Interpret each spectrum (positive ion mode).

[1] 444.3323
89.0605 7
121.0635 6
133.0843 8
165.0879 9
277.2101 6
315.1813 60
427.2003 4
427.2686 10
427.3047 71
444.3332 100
[M+NH4]+ of C24H42O6; best candidate, uncertain: CC(C)(C)CC(C)(C)c1ccc(OCCOCCOCCOCCOCCO)cc1. Class: Benzene and substituted derivatives. This scan alone may not settle the call. Confidence 0.70. RT = 74 s.
Candidates for C24H42O6 [M+NH4]+, with the chance of each: CC(C)(C)CC(C)(C)c1ccc(OCCOCCOCCOCCOCCO)cc1, p=0.70; CCCCCC(C)(C)c1ccc(OCCOCCOCCOCCOCCO)cc1, p=0.03; none of these, p=0.27
Fragment ions: 444.3332 = C24H46NO6+ precursor; 427.3047 = C24H43O6+; 315.1813 = C16H27O6+

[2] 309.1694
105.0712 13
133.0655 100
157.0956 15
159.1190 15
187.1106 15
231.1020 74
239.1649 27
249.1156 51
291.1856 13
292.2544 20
C17H25O5+; most likely C17H24O5 as [M+H]+. No structure assigned. This scan alone may not settle the call. Confidence 0.79. RT = 76 s.
Fragment ions: 239.1649 = C14H23O3+; 231.1020 = C14H15O3+; 133.0655 = C9H9O+

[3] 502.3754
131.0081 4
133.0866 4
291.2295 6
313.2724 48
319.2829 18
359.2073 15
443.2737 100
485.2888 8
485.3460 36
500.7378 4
Best ion formula, uncertain: C27H52NO7+. This scan alone may not settle the call. RT = 89 s

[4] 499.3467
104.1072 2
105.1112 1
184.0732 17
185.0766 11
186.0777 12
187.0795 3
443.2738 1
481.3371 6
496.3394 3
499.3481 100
Losses from the precursor: H2O to 481.3371. Fragments with one fitting formula: 104.1072 C5H14NO+. No confident formula. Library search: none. RT = 91 s

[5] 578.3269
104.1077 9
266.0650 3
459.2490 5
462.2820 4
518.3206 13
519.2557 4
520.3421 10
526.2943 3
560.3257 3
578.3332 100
Losses from the precursor: C3H9N to 519.2557. Fragments with one fitting formula: 104.1077 C5H14NO+. Possible markers: 104.1077 (choline). No confident formula. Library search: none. RT = 94 s

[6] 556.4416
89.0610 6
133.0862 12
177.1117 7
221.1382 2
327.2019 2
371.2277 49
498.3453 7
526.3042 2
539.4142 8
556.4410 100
[M+NH4]+ of C28H58O9; probably Octaethylene glycol monododecyl ether, CCCCCCCCCCCCOCCOCCOCCOCCOCCOCCOCCOCCO or a near isomer. Class: Organooxygen compounds. Confidence 0.71. RT = 97 s.
Candidates for C28H58O9 [M+NH4]+, with the chance of each: Octaethylene glycol monododecyl ether, CCCCCCCCCCCCOCCOCCOCCOCCOCCOCCOCCOCCO, p=0.71; none of these, p=0.29
Fragment ions: 556.4410 = C28H62NO9+ precursor; 539.4142 = C28H59O9+; 371.2277 = C16H35O9+; 327.2019 = C14H31O8+; 177.1117 = C8H17O4+; 133.0862 = C6H13O3+; 89.0610 = C4H9O2+

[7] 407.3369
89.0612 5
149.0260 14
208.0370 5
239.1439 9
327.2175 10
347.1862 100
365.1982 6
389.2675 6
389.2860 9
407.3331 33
Best ion formula, uncertain: C22H47O6+. This scan alone may not settle the call. Some main peaks are unassigned, so the spectrum may be mixed. RT = 106 s

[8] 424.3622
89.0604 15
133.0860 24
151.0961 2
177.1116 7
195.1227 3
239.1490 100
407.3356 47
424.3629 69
[M+NH4]+ of C22H46O6; probably Laureth-5, CCCCCCCCCCCCOCCOCCOCCOCCOCCO or a near isomer. Class: Organooxygen compounds. Confidence 0.78. RT = 107 s.
Candidates for C22H46O6 [M+NH4]+, with the chance of each: Laureth-5, CCCCCCCCCCCCOCCOCCOCCOCCOCCO, p=0.78; CCCCCCCCCCC(C)OCCOCCOCCOCCOCCO, p=0.04; none of these, p=0.18
Fragment ions: 424.3629 = C22H50NO6+ precursor; 239.1490 = C10H23O6+

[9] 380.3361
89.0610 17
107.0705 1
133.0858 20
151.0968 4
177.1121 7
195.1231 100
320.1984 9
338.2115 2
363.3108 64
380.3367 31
[M+NH4]+ of C20H42O5; probably 3,6,9,12-Tetraoxatetracosan-1-ol, CCCCCCCCCCCCOCCOCCOCCOCCO or a near isomer. Class: Organooxygen compounds. Confidence 0.79. RT = 109 s.
Candidates for C20H42O5 [M+NH4]+, with the chance of each: 3,6,9,12-Tetraoxatetracosan-1-ol, CCCCCCCCCCCCOCCOCCOCCOCCO, p=0.79; 2-[2-[2-[2-(3-methylundecoxy)ethoxy]ethoxy]ethoxy]ethanol, CCCCCCCCC(C)CCOCCOCCOCCOCCO, p=0.04; none of these, p=0.17
Fragment ions: 380.3367 = C20H46NO5+ precursor; 363.3108 = C20H43O5+; 195.1231 = C8H19O5+

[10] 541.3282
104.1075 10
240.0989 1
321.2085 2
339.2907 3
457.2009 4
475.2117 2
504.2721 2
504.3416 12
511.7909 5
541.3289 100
Fragments with one fitting formula: 104.1075 C5H14NO+. Possible markers: 104.1075 (choline). No confident formula. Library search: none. RT = 110 s

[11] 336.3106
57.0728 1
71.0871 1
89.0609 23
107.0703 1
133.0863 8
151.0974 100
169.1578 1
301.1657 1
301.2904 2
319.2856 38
[M+NH4]+ of C18H38O4; a weak lead is Triethylene Glycol Monododecyl Ether, CCCCCCCCCCCCOCCOCCOCCO or something close to it. Class: Organooxygen compounds. Confidence 0.70. RT = 111 s.
Candidates for C18H38O4 [M+NH4]+, with the chance of each: Triethylene Glycol Monododecyl Ether, CCCCCCCCCCCCOCCOCCOCCO, p=0.70; 2-[2-[2-(10-methylundecoxy)ethoxy]ethoxy]ethanol, CC(C)CCCCCCCCCOCCOCCOCCO, p=0.06; 2-[2-[2-(3-methylundecoxy)ethoxy]ethoxy]ethanol, CCCCCCCCC(C)CCOCCOCCOCCO, p=0.05; 2-[2-[2-(9-methylundecoxy)ethoxy]ethoxy]ethanol, CCC(C)CCCCCCCCOCCOCCOCCO, p=0.04; 2-[2-[2-(5-methylundecoxy)ethoxy]ethoxy]ethanol, CCCCCCC(C)CCCCOCCOCCOCCO, p=0.03; none of these, p=0.12
Fragment ions: 319.2856 = C18H39O4+; 151.0974 = C6H15O4+

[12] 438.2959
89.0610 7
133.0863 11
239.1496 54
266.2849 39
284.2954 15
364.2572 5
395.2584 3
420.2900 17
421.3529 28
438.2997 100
Best ion formula, uncertain: C21H45NO6P+. RT = 121 s

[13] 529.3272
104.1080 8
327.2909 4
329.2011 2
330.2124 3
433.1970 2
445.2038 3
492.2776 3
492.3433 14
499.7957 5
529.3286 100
Best ion formula, uncertain: C26H51NaO7P+. This ion alone may not settle the call. RT = 122 s

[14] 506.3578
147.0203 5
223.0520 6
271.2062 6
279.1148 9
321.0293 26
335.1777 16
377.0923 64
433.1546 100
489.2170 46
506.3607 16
Best ion formula, uncertain: C26H53NO6P+. Some main peaks are unassigned, so the spectrum may be mixed. RT = 125 s

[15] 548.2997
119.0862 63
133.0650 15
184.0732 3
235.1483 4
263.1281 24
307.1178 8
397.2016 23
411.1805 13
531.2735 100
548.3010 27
C33H42NO6+; most likely C33H38O6 as [M+NH4]+. No structure assigned. Confidence 0.90. RT = 126 s.
Fragment ions: 548.3010 = C33H42NO6+ precursor; 531.2735 = C33H39O6+; 411.1805 = C24H27O6+; 397.2016 = C24H29O5+; 307.1178 = C16H19O6+; 263.1281 = C15H19O4+; 235.1483 = C18H19+; 133.0650 = C9H9O+; 119.0862 = C9H11+

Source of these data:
Organism: Rattus norvegicus
Time: 52 weeks of diet
Treatment: ad libitum feeding
Feeding state: Fast
Method: reversed phase LC-QTOF
Material: plasma
Genotype: high capacity runner
Dataset: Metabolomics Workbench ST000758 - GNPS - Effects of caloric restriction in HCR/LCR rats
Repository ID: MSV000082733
